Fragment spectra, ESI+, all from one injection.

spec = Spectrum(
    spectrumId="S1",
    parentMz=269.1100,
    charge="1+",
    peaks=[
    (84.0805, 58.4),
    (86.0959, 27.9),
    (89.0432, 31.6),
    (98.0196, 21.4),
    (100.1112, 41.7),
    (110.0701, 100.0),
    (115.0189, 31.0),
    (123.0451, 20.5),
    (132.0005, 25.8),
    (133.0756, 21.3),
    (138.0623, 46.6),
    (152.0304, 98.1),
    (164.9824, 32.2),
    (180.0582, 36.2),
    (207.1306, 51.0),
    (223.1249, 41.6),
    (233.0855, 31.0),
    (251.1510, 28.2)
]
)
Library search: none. Formula: undetermined. Small ions: 133.0756 C8H9N2+, 86.0959 C5H12N+, 84.0805 C5H10N+. Often a marker: 86.0959 (leucine or isoleucine immonium), 84.0805 (lysine or pipecolate immonium); isomers are possible.

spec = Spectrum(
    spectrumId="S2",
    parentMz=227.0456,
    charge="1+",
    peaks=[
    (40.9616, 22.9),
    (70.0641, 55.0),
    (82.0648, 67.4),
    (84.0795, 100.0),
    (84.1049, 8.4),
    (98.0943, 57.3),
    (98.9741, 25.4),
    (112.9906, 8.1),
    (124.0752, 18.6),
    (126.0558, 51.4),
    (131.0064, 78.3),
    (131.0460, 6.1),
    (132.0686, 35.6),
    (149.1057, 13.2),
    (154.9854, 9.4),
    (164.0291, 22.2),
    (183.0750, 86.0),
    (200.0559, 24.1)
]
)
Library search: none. Formula: undetermined.

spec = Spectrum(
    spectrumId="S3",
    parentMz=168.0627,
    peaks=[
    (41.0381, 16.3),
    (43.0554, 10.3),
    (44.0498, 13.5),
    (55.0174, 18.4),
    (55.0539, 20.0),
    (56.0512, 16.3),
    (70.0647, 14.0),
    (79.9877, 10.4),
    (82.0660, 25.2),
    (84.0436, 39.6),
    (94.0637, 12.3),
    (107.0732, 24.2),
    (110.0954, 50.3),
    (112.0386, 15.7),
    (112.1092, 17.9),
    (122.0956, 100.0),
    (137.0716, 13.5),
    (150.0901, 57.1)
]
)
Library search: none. Formula: undetermined. Small ions: 70.0647 C4H8N+, 55.0539 C4H7+, 55.0174 C3H3O+, 44.0498 C2H6N+, 41.0381 C3H5+.

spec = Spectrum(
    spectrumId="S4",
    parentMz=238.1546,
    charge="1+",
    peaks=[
    (56.0488, 6.1, "C3H6N+"),
    (70.0663, 4.9),
    (84.0803, 19.4, "C5H10N+"),
    (102.0906, 6.6, "C5H12NO+"),
    (109.0746, 14.0),
    (121.0751, 9.0, "C7H9N2+"),
    (124.0751, 7.0, "C7H10NO+"),
    (148.0771, 5.5),
    (164.9924, 5.9),
    (165.0535, 7.1),
    (176.1068, 5.1, "C11H14NO+ loss of CH6N2O"),
    (177.1361, 13.7),
    (193.0050, 5.0),
    (193.1085, 6.2),
    (193.1323, 100.0, "C11H17N2O+ loss of CH3NO"),
    (194.1317, 5.9),
    (221.1605, 4.8),
    (238.1528, 23.3, "C12H20N3O2+ precursor")
]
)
C12H20N3O2+; most likely C12H19N3O2 as [M+H]+. No structure assigned. Confidence 0.80.

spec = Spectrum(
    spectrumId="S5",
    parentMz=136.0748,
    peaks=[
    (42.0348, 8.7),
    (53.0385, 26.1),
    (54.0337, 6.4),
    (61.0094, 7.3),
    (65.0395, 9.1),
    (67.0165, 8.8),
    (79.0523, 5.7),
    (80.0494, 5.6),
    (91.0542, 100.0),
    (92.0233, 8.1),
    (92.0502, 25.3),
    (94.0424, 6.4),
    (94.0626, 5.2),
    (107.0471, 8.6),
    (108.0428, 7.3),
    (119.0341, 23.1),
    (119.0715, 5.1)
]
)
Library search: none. Formula: undetermined. Precursor loses CH3NO to 91.0542. Small ions: 91.0542 C7H7+, 80.0494 C5H6N+, 54.0337 C3H4N+, 53.0385 C4H5+. Often a marker: 91.0542 (benzyl or tropylium); isomers are possible.

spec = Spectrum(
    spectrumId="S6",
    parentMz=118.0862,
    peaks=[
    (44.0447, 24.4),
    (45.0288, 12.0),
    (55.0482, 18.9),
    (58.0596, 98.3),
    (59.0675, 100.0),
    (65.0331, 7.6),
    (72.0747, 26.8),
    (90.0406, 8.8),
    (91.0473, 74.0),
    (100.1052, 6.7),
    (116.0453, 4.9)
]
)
Ion formula probably C5H12NO2+. Much of the strong signal is not assigned to this ion.

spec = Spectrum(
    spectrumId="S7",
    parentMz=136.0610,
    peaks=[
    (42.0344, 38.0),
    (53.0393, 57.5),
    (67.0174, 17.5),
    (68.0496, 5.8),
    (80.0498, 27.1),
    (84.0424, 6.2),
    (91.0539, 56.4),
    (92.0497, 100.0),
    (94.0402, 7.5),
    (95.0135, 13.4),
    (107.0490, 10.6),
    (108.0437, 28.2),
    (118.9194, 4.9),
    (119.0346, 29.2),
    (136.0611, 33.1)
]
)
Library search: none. Formula: undetermined. Precursor loses NH3 to 119.0346. Small ions: 119.0346 C5H3N4+, 107.0490 C7H7O+, 94.0402 C4H4N3+, 91.0539 C7H7+, 68.0496 C4H6N+, 67.0174 C4H3O+. Often a marker: 91.0539 (benzyl or tropylium); isomers are possible.

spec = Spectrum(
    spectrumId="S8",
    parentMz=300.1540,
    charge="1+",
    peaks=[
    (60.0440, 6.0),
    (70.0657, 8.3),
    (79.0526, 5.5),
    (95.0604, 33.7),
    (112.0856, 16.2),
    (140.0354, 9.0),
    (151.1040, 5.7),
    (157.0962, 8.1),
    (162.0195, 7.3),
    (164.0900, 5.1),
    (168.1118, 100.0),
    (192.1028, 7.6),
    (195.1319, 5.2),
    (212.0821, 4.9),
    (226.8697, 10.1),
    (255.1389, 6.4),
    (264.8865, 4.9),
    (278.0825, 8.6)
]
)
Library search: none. Formula: undetermined. Precursor loses C5H8O4 to 168.1118. Small ions: 95.0604 C5H7N2+, 60.0440 C2H6NO+.

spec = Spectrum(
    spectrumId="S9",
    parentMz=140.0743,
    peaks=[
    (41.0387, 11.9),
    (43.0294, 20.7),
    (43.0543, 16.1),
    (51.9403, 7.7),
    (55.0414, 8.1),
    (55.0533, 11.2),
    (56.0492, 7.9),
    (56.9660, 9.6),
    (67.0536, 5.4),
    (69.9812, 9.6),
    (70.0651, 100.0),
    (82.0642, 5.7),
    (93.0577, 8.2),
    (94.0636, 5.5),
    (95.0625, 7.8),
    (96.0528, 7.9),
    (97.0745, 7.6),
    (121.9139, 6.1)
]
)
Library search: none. Formula: undetermined.

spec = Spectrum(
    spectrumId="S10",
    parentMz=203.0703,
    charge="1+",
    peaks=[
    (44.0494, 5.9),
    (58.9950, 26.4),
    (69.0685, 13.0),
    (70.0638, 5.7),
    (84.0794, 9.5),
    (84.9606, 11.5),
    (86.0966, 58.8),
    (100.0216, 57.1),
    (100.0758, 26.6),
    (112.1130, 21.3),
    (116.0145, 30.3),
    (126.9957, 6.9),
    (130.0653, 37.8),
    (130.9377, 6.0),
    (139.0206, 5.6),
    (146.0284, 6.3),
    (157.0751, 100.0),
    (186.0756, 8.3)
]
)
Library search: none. Formula: undetermined. Small ions: 130.0653 C9H8N+, 100.0758 C5H10NO+, 86.0966 C5H12N+, 44.0494 C2H6N+. Often a marker: 130.0653 (indole methylene), 86.0966 (leucine or isoleucine immonium); isomers are possible.

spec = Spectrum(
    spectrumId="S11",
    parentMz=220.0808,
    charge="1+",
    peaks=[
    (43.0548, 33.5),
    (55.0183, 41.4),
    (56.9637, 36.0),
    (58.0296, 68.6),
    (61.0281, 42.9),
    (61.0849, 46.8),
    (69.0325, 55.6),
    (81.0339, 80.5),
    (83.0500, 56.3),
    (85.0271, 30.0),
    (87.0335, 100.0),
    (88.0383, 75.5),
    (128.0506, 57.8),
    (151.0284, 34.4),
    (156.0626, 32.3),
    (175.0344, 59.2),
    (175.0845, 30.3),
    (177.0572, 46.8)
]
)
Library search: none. Formula: undetermined. Precursor loses C5H8O4 to 88.0383. Small ions: 61.0281 C2H5O2+.

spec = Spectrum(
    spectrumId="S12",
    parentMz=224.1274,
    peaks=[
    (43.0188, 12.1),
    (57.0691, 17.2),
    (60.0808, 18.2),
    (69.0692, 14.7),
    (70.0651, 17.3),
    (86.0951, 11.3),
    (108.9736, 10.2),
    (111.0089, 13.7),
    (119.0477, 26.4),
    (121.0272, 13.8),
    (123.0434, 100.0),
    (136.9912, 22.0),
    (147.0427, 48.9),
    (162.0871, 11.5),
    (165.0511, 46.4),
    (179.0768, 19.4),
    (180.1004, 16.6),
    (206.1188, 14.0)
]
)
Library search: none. Formula: undetermined. Small ions: 70.0651 C4H8N+, 60.0808 C3H10N+. Often a marker: 70.0651 (proline immonium); isomers are possible.

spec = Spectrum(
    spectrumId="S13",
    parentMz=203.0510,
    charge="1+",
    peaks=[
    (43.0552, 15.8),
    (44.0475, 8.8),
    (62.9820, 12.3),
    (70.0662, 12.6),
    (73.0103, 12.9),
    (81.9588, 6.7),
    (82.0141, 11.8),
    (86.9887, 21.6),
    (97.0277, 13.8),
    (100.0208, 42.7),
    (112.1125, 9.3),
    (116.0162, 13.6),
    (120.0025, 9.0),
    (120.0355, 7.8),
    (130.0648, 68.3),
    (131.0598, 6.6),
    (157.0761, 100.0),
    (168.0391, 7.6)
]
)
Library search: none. Formula: undetermined. Small ions: 157.0761 C10H9N2+, 131.0598 C8H7N2+, 130.0648 C9H8N+. Often a marker: 130.0648 (indole methylene); isomers are possible.

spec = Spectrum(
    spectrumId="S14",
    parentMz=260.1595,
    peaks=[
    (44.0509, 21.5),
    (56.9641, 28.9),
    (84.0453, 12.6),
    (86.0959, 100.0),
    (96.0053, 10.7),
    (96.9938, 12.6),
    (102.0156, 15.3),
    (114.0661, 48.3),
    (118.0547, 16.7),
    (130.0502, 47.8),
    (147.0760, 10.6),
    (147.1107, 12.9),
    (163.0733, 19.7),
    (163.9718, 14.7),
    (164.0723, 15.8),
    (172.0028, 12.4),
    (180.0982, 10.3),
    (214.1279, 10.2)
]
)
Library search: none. Formula: undetermined. Small ions: 147.0760 C5H11N2O3+, 114.0661 C4H8N3O+, 86.0959 C5H12N+. Often a marker: 86.0959 (leucine or isoleucine immonium); isomers are possible.

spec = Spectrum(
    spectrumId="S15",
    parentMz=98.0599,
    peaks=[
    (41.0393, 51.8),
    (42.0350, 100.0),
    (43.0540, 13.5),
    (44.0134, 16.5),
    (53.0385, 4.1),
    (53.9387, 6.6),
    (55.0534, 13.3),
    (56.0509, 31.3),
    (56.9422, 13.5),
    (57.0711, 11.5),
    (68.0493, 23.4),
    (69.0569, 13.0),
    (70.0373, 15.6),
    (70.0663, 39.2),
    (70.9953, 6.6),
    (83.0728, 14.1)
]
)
C5H8NO+; most likely C5H7NO as [M+H]+. No structure assigned.

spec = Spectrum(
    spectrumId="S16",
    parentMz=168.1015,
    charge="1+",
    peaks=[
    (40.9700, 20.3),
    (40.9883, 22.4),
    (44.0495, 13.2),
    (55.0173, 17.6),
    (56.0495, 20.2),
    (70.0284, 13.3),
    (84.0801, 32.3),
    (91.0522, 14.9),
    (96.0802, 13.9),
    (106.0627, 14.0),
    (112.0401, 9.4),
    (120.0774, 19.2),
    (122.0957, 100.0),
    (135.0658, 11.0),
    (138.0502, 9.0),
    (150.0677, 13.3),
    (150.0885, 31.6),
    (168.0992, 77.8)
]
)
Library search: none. Formula: undetermined. Precursor loses CH2O2 to 122.0957. Small ions: 96.0802 C6H10N+, 70.0284 C3H4NO+, 56.0495 C3H6N+, 55.0173 C3H3O+, 44.0495 C2H6N+.

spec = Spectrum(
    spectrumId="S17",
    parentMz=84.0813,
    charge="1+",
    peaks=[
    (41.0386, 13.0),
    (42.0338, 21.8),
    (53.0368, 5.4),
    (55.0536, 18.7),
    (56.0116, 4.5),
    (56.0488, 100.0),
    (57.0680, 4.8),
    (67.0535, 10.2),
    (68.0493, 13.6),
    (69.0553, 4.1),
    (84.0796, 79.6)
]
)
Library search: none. Formula: undetermined. Precursor loses NH3 to 67.0535, C2H4 to 56.0488, C3H6 to 42.0338. Small ions: 68.0493 C4H6N+, 42.0338 C2H4N+, 41.0386 C3H5+.

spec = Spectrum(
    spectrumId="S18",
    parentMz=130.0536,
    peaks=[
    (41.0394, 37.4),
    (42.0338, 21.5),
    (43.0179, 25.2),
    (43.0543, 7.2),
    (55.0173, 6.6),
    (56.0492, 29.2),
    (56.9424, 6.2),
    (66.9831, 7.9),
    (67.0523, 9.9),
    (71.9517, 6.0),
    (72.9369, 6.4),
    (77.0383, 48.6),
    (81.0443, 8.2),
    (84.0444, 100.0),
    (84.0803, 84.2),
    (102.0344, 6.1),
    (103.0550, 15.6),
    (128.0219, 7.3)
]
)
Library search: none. Formula: undetermined. Small ions: 84.0803 C5H10N+. Often a marker: 84.0803 (lysine or pipecolate immonium); isomers are possible.

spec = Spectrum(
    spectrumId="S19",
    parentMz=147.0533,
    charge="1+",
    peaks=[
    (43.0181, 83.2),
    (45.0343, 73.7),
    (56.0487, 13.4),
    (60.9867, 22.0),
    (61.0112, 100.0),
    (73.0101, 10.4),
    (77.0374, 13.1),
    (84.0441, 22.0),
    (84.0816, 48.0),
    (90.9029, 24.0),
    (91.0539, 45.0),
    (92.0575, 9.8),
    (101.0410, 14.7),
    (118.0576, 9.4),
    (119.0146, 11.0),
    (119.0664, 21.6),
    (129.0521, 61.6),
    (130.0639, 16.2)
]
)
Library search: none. Formula: undetermined. Small ions: 91.0539 C7H7+, 84.0441 C4H6NO+, 43.0181 C2H3O+. Often a marker: 91.0539 (benzyl or tropylium), 84.0441 (glutamate or glutamine fragment); isomers are possible.

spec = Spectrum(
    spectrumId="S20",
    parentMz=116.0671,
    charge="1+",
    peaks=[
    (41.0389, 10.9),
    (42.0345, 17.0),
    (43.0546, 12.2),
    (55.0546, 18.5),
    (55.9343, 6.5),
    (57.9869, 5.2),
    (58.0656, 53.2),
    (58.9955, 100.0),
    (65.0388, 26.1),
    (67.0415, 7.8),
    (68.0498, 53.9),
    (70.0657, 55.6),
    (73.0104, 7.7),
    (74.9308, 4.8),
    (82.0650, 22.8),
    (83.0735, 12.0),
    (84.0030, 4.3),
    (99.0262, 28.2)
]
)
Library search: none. Formula: undetermined. Small ions: 55.0546 C4H7+, 43.0546 C3H7+, 41.0389 C3H5+.

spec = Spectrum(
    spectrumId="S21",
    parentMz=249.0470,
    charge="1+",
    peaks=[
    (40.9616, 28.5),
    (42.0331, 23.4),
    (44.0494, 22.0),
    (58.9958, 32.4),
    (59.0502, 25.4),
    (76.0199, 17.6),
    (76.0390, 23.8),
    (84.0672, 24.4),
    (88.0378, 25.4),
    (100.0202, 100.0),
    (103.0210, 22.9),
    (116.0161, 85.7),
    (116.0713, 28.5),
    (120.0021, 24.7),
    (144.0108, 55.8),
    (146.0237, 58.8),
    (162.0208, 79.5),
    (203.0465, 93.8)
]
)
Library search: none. Formula: undetermined. Small ions: 76.0390 C2H6NO2+, 44.0494 C2H6N+.

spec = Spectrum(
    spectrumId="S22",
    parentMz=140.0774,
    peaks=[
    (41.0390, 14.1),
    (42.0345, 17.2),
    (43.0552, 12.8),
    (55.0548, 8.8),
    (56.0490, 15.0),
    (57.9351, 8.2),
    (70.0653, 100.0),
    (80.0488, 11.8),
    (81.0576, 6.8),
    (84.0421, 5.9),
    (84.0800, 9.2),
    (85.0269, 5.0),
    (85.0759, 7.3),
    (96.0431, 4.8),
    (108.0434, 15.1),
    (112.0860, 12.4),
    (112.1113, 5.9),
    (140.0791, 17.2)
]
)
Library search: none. Formula: undetermined. Small ions: 85.0759 C4H9N2+, 56.0490 C3H6N+.

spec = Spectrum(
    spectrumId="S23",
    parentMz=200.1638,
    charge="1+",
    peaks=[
    (42.0344, 86.4, "C2H4N+"),
    (44.0500, 38.7, "C2H6N+"),
    (69.0701, 77.6, "C5H9+"),
    (71.0841, 23.1),
    (84.0803, 33.9, "C5H10N+"),
    (85.0887, 21.1),
    (86.0958, 58.9, "C5H12N+"),
    (88.0720, 18.5),
    (95.0705, 19.2),
    (111.9851, 19.8),
    (112.0827, 24.0),
    (112.1107, 45.1),
    (137.0806, 19.5),
    (144.0610, 16.6),
    (149.9583, 17.6),
    (154.1586, 100.0, "C10H20N+ loss of CH2O2"),
    (156.1004, 17.0),
    (200.1637, 41.3, "C11H22NO2+ precursor")
]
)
Ion formula probably C11H22NO2+. This spectrum alone may not be enough to confirm it. Confidence 0.71.

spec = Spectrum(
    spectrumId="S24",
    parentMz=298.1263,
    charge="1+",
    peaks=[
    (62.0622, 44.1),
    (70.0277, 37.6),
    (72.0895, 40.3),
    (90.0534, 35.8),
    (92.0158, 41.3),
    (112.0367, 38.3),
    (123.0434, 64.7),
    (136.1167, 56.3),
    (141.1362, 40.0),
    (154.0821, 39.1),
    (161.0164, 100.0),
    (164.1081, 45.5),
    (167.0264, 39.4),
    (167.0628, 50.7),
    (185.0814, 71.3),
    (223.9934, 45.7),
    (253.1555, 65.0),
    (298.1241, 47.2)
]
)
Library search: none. Formula: undetermined. Small ions: 123.0434 C7H7O2+.

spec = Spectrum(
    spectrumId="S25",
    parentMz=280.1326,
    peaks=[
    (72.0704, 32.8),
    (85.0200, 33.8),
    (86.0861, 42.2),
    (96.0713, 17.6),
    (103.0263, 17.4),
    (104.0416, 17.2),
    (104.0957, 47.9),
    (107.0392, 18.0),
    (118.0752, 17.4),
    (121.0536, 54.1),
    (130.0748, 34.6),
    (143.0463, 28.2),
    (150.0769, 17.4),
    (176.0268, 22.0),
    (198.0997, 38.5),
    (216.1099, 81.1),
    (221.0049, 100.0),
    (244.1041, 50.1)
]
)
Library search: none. Formula: undetermined. Small ions: 150.0769 C6H8N5+.

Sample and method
Species: Homo sapiens
Acquired on: 6545 Q-TOF LC/MS
Study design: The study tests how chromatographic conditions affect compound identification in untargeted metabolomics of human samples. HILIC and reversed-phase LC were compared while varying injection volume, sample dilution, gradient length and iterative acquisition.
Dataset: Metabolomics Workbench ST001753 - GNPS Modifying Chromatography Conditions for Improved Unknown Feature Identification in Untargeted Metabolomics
Keywords: GNPS
MassIVE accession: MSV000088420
